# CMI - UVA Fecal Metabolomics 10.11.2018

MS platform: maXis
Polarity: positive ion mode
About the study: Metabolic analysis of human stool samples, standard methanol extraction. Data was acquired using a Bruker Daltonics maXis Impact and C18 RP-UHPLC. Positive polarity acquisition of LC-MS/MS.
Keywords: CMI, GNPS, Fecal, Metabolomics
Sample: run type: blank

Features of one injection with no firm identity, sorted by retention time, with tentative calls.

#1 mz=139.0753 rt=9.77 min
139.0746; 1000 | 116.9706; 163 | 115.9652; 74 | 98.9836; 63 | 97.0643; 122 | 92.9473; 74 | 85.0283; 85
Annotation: Ion C8H11O2+, likely [M+H]+ of C8H10O2; structure open.

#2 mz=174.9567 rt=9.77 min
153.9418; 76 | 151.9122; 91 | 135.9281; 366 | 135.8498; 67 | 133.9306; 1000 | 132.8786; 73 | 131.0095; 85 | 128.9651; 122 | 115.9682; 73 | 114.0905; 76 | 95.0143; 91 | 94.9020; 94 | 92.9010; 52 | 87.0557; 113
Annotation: Likely inorganic or metal-containing ion.

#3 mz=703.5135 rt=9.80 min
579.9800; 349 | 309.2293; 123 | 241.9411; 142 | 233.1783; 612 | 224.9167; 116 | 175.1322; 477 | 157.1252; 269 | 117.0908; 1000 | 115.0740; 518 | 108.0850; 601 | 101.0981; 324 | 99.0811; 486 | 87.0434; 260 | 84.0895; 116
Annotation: Low-mass fragments fit 87.0434 C4H7O2+. Formula: undetermined. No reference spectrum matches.

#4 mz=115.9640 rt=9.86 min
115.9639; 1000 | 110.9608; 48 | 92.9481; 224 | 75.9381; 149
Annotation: Likely inorganic or metal-containing ion. This scan alone may not settle the call.

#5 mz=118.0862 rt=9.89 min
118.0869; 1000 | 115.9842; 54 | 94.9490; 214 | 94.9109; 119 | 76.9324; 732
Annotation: Tentative composition C5H12NO2+.

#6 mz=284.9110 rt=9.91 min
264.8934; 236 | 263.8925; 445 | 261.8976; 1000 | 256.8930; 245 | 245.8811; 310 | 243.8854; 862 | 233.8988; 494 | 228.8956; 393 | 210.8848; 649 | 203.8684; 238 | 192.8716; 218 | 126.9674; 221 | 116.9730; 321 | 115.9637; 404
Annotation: Likely inorganic or metal-containing ion. This scan alone may not settle the call.

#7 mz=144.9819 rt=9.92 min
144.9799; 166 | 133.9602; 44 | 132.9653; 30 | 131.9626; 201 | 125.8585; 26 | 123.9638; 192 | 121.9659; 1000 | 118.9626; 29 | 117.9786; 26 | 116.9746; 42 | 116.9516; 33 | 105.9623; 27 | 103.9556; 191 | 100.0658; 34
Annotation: Likely inorganic or metal-containing ion.

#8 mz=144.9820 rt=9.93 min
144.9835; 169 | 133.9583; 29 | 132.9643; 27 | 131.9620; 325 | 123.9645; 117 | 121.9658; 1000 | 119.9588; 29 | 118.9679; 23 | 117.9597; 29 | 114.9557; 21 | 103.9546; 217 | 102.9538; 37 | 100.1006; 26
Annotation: Likely inorganic or metal-containing ion.

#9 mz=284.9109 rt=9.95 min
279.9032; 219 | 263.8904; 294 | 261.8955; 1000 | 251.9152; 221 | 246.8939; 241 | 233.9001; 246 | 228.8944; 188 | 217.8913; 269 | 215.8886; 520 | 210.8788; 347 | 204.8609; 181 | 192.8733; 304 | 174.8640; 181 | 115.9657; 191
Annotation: Likely inorganic or metal-containing ion. This scan alone may not settle the call.

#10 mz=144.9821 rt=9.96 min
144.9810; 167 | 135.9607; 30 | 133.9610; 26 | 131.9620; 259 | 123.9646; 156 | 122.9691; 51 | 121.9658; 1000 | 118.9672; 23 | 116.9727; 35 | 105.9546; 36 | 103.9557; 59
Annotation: Likely inorganic or metal-containing ion.

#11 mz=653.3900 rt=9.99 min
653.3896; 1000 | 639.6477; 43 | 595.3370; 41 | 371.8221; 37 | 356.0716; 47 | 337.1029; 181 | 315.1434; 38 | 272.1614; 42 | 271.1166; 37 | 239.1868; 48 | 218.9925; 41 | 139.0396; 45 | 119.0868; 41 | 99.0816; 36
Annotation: Low-mass fragments fit 119.0868 C9H11+, 99.0816 C6H11O+. Formula: undetermined. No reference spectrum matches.

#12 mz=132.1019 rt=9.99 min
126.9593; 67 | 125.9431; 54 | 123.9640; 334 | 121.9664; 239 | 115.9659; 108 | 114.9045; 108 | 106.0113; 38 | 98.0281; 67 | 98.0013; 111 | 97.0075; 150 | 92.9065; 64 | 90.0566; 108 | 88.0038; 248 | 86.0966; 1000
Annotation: [M+H]+ of C6H13NO2; a weak lead is Leucine, CC(C)CC(N)C(=O)O or something close to it. Much of the strong signal is not assigned to this ion.

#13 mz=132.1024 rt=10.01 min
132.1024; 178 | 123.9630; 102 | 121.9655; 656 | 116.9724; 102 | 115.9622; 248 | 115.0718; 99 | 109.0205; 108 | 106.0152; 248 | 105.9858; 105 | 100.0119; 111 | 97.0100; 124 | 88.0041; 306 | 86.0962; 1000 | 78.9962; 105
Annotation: Ion formula C6H14NO2+; adduct and structure open. This scan alone may not settle the call. Much of the strong signal is not assigned to this ion.

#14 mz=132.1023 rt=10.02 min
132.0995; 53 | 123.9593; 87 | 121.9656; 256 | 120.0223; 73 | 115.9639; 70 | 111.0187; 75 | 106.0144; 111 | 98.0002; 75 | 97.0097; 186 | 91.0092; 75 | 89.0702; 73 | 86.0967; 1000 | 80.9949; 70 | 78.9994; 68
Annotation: [M+H]+ of C6H13NO2; a weak lead is Leucine, CC(C)CC(N)C(=O)O or something close to it. Likely class: Carboxylic acids and derivatives. This scan alone may not settle the call.
Peaks: 86.0967: C5H12N+ (CH2O2 lost)
Candidates for C6H13NO2 [M+H]+, with the chance of each: Leucine, CC(C)CC(N)C(=O)O (0.64) | Isoleucine, CCC(C)C(N)C(=O)O (0.05) | something else (0.31)
